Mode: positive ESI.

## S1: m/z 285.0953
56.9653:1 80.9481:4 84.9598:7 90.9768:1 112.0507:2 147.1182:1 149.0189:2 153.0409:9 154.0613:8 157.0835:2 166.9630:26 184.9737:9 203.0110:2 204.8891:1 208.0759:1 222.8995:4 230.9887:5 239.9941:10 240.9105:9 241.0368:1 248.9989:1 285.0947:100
Fragments with one fitting formula: 154.0613 C6H8N3O2+, 112.0507 C4H6N3O+. No confident formula. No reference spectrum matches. Retention time: 36 s.

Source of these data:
Source: Mus musculus
Mass spectrometer: Q Exactive
Run details: time: 10 weeks; material: blood plasma
Project: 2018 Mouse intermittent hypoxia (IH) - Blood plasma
